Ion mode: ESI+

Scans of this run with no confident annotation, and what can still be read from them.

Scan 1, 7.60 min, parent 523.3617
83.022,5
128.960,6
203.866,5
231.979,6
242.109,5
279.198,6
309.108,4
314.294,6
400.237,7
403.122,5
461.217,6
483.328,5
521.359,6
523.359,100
Best ion formula, uncertain: C28H52NaO7+. A better scan would help confirm this.

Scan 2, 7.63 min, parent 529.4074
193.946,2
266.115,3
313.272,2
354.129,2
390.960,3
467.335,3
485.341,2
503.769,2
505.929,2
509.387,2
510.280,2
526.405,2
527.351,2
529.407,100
Best ion formula, uncertain: C28H58NaO7+. Another ion of the same compound would help confirm this.

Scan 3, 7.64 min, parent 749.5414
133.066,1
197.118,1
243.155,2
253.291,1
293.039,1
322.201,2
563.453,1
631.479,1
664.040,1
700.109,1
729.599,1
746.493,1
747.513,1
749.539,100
Best ion formula, uncertain: C38H78NaO12+. Another ion of the same compound would help confirm this.

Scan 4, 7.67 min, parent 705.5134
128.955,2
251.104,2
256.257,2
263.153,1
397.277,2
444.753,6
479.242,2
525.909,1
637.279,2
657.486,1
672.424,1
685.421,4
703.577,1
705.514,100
Best ion formula, uncertain: C36H74NaO11+. Another ion of the same compound would help confirm this.

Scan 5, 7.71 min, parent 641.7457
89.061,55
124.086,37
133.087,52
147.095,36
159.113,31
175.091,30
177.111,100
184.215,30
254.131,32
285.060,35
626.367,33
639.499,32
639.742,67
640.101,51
Small ions: 159.113 C7H15N2O2+, 124.086 C6H10N3+. No formula scored well. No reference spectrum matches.

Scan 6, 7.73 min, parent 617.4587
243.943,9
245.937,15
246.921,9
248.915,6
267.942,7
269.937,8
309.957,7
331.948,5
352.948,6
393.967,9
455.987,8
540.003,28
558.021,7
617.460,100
Best ion formula, uncertain: C32H66NaO9+. Another ion of the same compound would help confirm this.

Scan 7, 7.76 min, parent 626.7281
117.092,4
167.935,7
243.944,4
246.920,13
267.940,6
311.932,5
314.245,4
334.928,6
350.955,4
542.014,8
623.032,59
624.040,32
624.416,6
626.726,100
No formula scored well. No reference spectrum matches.

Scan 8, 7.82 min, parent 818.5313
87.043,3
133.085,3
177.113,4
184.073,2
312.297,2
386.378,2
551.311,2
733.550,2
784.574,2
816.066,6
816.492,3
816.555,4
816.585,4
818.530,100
Best ion formula, uncertain: C46H77NO9P+. A better scan would help confirm this.

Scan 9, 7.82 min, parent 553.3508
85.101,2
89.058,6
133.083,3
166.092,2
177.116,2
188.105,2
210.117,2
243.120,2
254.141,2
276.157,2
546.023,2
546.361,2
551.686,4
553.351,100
Best ion formula, uncertain: C32H50NaO6+. A better scan would help confirm this.

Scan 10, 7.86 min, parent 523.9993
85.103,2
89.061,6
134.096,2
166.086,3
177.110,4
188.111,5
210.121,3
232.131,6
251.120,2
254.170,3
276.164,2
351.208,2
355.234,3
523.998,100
Small ions: 134.096 C9H12N+. No formula scored well. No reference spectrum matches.

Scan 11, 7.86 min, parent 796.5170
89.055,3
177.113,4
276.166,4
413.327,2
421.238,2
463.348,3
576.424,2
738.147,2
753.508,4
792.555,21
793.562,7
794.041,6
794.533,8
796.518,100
Mass differences fit HNCO to 753.508. No formula scored well. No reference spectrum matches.

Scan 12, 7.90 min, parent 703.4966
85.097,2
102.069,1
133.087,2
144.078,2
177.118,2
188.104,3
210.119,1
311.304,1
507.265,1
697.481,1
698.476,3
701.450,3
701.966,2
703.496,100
Best ion formula, uncertain: C36H72NaO11+. A better scan would help confirm this.

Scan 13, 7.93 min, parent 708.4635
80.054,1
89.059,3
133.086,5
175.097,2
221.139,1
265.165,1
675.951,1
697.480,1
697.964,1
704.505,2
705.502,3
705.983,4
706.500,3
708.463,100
Small ions: 133.086 C6H13O3+, 89.059 C4H9O2+. No formula scored well. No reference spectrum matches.

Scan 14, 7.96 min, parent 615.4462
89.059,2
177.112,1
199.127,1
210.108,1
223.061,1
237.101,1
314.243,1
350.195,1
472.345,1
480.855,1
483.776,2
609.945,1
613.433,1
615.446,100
Best ion formula, uncertain: C32H64NaO9+. Another ion of the same compound would help confirm this.

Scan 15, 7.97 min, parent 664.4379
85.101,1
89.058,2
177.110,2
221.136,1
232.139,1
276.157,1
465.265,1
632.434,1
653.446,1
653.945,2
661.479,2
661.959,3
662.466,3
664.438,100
Small ions: 85.101 C6H13+. No formula scored well. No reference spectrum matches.

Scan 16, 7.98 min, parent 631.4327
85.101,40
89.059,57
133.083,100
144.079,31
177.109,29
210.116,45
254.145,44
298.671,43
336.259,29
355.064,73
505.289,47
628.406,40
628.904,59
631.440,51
Small ions: 89.059 C4H9O2+, 85.101 C6H13+. No formula scored well. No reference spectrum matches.

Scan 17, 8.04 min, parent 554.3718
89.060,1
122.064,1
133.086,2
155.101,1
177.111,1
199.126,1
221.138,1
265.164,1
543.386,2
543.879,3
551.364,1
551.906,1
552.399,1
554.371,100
Small ions: 133.086 C6H13O3+, 89.060 C4H9O2+. No formula scored well. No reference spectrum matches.

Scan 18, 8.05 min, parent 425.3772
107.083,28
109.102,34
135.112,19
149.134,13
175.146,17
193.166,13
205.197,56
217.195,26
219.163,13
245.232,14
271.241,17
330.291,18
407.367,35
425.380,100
Mass differences fit H2O to 407.367. Small ions: 109.102 C8H13+. No formula scored well. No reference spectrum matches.

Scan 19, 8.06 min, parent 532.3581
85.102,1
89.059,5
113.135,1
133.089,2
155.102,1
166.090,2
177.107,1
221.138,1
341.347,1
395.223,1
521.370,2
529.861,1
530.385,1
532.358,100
Small ions: 89.059 C4H9O2+, 85.102 C6H13+. No formula scored well. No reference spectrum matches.

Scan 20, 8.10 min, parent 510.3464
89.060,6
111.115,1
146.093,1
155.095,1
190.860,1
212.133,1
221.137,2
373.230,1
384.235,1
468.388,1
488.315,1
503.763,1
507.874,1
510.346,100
Best ion formula, uncertain: C25H54NO5P2+. A better scan would help confirm this.

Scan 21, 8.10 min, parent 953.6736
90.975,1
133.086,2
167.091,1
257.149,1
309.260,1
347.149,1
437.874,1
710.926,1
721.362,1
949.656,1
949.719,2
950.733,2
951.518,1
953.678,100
Best ion formula, uncertain: C48H98NaO16+. Another ion of the same compound would help confirm this.

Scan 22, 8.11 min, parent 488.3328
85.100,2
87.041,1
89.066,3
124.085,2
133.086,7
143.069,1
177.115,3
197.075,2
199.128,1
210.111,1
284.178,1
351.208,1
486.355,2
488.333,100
Small ions: 133.086 C6H13O3+. No formula scored well. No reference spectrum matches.

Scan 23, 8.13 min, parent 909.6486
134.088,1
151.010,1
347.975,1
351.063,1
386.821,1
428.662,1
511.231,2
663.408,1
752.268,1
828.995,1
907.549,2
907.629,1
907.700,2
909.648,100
Best ion formula, uncertain: C46H94NaO15+. Another ion of the same compound would help confirm this.

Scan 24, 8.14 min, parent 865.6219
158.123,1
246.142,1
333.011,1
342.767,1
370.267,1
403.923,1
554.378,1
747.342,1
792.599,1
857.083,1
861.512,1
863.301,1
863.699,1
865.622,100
Best ion formula, uncertain: C44H90NaO14+. Another ion of the same compound would help confirm this.

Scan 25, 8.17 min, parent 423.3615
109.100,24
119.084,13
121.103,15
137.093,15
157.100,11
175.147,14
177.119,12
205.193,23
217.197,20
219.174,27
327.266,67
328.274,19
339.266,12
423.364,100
Small ions: 157.100 C12H13+. No formula scored well. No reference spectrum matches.

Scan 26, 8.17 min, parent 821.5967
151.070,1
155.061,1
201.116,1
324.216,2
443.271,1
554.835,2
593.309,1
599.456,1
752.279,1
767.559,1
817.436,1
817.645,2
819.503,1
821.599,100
Best ion formula, uncertain: C42H86NaO13+. Another ion of the same compound would help confirm this.

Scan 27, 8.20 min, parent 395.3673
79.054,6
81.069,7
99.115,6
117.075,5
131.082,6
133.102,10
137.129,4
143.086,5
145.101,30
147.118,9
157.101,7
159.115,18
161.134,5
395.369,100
Small ions: 157.101 C12H13+, 145.101 C11H13+, 79.054 C6H7+. No formula scored well. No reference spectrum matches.

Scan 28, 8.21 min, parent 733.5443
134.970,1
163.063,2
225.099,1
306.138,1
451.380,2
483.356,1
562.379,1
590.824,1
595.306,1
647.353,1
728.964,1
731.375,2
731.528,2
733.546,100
Best ion formula, uncertain: C38H78NaO11+. Another ion of the same compound would help confirm this.

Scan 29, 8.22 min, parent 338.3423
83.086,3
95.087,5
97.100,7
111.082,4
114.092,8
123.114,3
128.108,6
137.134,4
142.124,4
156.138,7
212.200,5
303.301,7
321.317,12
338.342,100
The ion is C22H44NO+.
